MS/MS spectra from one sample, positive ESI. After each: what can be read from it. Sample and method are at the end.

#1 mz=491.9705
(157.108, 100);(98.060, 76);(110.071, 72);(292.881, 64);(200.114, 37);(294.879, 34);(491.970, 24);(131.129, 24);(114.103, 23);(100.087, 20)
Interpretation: By mass alone: 157.108 C6H13N4O+, 131.129 C5H15N4+, 114.103 C5H12N3+, 110.071 C5H8N3+, 100.087 C4H10N3+, 98.060 C5H8NO+. Formula: undetermined. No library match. RT = 349 s

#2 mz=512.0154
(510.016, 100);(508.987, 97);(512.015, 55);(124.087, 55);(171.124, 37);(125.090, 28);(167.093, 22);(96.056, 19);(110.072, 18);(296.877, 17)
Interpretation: By mass alone: 171.124 C7H15N4O+, 124.087 C6H10N3+, 110.072 C5H8N3+. Formula: undetermined. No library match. RT = 347 s

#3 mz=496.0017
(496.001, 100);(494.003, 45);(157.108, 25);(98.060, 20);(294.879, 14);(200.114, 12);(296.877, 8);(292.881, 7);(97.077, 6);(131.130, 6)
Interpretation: By mass alone: 131.130 C5H15N4+, 98.060 C5H8NO+, 97.077 C5H9N2+. Formula: undetermined. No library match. RT = 358 s

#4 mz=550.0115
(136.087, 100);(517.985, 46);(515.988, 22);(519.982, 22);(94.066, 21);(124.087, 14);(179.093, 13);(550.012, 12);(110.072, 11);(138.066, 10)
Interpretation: Precursor loses CH4O to 517.985. By mass alone: 138.066 C6H8N3O+, 136.087 C7H10N3+, 124.087 C6H10N3+, 110.072 C5H8N3+, 94.066 C6H8N+. Formula: undetermined. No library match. RT = 356 s

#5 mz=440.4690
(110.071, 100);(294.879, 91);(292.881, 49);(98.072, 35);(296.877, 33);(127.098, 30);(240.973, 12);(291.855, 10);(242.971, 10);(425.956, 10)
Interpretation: By mass alone: 127.098 C5H11N4+, 110.071 C5H8N3+, 98.072 C4H8N3+. Formula: undetermined. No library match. RT = 360 s

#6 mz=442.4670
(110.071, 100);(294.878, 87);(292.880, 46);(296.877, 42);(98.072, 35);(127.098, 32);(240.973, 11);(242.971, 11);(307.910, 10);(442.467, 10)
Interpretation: By mass alone: 127.098 C5H11N4+, 110.071 C5H8N3+, 98.072 C4H8N3+. Formula: undetermined. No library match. RT = 358 s

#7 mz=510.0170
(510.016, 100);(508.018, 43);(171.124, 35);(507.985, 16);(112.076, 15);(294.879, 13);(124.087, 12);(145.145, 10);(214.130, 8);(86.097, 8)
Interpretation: By mass alone: 145.145 C6H17N4+, 124.087 C6H10N3+, 112.076 C6H10NO+, 86.097 C5H12N+. Formula: undetermined. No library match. RT = 357 s

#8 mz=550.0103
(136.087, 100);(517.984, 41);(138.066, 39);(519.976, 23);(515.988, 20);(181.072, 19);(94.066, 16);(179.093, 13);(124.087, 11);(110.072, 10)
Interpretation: Precursor loses CH4O to 517.984. By mass alone: 138.066 C6H8N3O+, 136.087 C7H10N3+, 124.087 C6H10N3+, 110.072 C5H8N3+, 94.066 C6H8N+. Formula: undetermined. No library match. RT = 345 s

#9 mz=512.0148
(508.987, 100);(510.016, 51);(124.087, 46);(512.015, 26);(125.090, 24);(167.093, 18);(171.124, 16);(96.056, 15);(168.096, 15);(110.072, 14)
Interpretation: By mass alone: 171.124 C7H15N4O+, 124.087 C6H10N3+, 110.072 C5H8N3+, 96.056 C4H6N3+. Formula: undetermined. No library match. RT = 344 s

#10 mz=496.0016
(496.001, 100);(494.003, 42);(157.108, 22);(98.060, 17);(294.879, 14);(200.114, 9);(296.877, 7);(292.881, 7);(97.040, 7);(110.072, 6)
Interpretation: By mass alone: 157.108 C6H13N4O+, 110.072 C5H8N3+, 98.060 C5H8NO+, 97.040 C4H5N2O+. Formula: undetermined. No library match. RT = 360 s

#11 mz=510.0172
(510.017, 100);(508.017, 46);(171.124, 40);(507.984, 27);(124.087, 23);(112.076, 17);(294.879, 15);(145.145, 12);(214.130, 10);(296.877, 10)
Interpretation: By mass alone: 171.124 C7H15N4O+, 145.145 C6H17N4+, 124.087 C6H10N3+, 112.076 C6H10NO+. Formula: undetermined. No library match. RT = 354 s

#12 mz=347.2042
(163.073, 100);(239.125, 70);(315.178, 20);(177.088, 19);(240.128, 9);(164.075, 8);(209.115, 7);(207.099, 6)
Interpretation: [M+H]+ of C13H26N6O5; best candidate, uncertain: COCNc1nc(N(COC)COC)nc(N(COC)COC)n1. RT = 355 s.
Peak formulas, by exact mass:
315.178 = C12H23N6O4+ (CH4O lost)
209.115 = C7H17N2O5+
207.099 = C7H15N2O5+
Chance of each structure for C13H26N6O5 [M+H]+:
0.69 COCNc1nc(N(COC)COC)nc(N(COC)COC)n1
0.31 other

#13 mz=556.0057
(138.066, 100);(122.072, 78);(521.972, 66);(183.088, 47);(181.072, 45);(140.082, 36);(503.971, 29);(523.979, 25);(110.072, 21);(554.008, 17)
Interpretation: Precursor loses CH4O to 523.979. By mass alone: 140.082 C6H10N3O+, 138.066 C6H8N3O+, 122.072 C6H8N3+, 110.072 C5H8N3+. Formula: undetermined. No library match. RT = 344 s

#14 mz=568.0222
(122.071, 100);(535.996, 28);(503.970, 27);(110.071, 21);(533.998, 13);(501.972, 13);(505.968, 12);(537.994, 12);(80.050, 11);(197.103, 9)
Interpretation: By mass alone: 122.071 C6H8N3+, 110.071 C5H8N3+, 80.050 C5H6N+. Formula: undetermined. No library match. RT = 352 s

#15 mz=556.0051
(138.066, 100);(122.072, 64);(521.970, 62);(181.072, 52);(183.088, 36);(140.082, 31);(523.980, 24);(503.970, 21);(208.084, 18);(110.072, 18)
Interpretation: Precursor loses CH4O to 523.980. By mass alone: 140.082 C6H10N3O+, 138.066 C6H8N3O+, 122.072 C6H8N3+, 110.072 C5H8N3+. Formula: undetermined. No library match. RT = 342 s

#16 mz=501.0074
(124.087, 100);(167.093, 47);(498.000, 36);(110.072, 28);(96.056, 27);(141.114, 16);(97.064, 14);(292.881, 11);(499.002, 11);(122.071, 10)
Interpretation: By mass alone: 141.114 C6H13N4+, 124.087 C6H10N3+, 122.071 C6H8N3+, 110.072 C5H8N3+, 96.056 C4H6N3+. Formula: undetermined. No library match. RT = 344 s

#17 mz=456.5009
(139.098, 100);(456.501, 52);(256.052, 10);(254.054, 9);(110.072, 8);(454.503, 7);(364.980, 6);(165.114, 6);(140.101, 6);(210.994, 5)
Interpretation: By mass alone: 139.098 C6H11N4+, 110.072 C5H8N3+. Formula: undetermined. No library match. RT = 347 s

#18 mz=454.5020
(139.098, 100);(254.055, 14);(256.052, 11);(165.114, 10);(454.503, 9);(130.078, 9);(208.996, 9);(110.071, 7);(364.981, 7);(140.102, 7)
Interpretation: By mass alone: 165.114 C8H13N4+, 139.098 C6H11N4+, 110.071 C5H8N3+. Formula: undetermined. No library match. RT = 351 s

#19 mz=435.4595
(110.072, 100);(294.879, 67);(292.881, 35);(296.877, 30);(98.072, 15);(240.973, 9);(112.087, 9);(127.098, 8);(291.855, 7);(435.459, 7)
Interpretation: By mass alone: 127.098 C5H11N4+, 112.087 C5H10N3+, 110.072 C5H8N3+, 98.072 C4H8N3+. Formula: undetermined. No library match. RT = 360 s

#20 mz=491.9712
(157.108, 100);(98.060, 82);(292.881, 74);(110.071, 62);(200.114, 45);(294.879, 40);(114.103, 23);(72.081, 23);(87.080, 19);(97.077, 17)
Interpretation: By mass alone: 157.108 C6H13N4O+, 114.103 C5H12N3+, 110.071 C5H8N3+, 98.060 C5H8NO+, 97.077 C5H9N2+, 72.081 C4H10N+. Formula: undetermined. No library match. RT = 347 s

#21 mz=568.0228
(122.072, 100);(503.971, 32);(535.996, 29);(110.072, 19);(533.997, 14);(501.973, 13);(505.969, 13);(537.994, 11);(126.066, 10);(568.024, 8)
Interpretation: Precursor loses CH4O to 535.996. By mass alone: 126.066 C5H8N3O+, 122.072 C6H8N3+, 110.072 C5H8N3+. Formula: undetermined. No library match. RT = 346 s

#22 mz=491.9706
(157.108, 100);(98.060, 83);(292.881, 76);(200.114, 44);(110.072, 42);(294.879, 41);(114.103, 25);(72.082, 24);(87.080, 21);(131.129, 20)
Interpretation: By mass alone: 157.108 C6H13N4O+, 131.129 C5H15N4+, 114.103 C5H12N3+, 110.072 C5H8N3+, 98.060 C5H8NO+, 72.082 C4H10N+. Formula: undetermined. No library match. RT = 346 s

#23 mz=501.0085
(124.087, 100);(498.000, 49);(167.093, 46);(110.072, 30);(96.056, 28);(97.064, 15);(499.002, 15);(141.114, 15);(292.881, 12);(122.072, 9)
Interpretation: By mass alone: 141.114 C6H13N4+, 124.087 C6H10N3+, 122.072 C6H8N3+, 110.072 C5H8N3+, 96.056 C4H6N3+. Formula: undetermined. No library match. RT = 343 s

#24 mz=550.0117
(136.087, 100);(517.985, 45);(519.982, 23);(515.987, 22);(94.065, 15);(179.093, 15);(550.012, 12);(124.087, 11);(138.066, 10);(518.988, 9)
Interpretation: By mass alone: 138.066 C6H8N3O+, 136.087 C7H10N3+, 124.087 C6H10N3+, 94.065 C6H8N+. Formula: undetermined. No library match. RT = 354 s

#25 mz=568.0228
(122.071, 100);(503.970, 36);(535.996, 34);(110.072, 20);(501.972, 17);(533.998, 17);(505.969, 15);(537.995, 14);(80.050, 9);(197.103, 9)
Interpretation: By mass alone: 122.071 C6H8N3+, 110.072 C5H8N3+, 80.050 C5H6N+. Formula: undetermined. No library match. RT = 354 s

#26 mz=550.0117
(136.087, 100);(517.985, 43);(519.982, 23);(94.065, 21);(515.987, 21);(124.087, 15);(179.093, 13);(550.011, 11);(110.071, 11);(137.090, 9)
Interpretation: By mass alone: 136.087 C7H10N3+, 124.087 C6H10N3+, 110.071 C5H8N3+, 94.065 C6H8N+. Formula: undetermined. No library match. RT = 357 s

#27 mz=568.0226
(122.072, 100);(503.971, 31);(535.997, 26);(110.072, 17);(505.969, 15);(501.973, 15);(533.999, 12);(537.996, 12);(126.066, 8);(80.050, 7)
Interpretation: Precursor loses CH4O to 535.997. By mass alone: 126.066 C5H8N3O+, 122.072 C6H8N3+, 110.072 C5H8N3+, 80.050 C5H6N+. Formula: undetermined. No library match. RT = 344 s

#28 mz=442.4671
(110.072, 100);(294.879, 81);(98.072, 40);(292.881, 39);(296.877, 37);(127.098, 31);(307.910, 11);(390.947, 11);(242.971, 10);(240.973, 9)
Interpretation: By mass alone: 127.098 C5H11N4+, 110.072 C5H8N3+, 98.072 C4H8N3+. Formula: undetermined. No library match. RT = 359 s

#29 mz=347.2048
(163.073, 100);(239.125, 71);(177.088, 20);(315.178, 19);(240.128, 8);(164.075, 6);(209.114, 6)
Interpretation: [M+H]+ of C13H26N6O5; best candidate, uncertain: COCNc1nc(N(COC)COC)nc(N(COC)COC)n1. RT = 351 s.
Peak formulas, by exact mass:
315.178 = C12H23N6O4+ (CH4O lost)
209.114 = C7H17N2O5+
Chance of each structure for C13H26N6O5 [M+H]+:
0.69 COCNc1nc(N(COC)COC)nc(N(COC)COC)n1
0.31 other

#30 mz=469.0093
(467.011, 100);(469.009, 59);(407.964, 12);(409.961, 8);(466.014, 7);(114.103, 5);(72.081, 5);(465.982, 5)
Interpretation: By mass alone: 114.103 C5H12N3+, 72.081 C4H10N+. Formula: undetermined. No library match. RT = 353 s

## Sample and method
Organism: Suberea (sponge)
Method: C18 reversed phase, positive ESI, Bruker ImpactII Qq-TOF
Setting: Solomon Islands
Material: frozen sponge tissue
Extract: dichloromethane-methanol (1:1)
Title: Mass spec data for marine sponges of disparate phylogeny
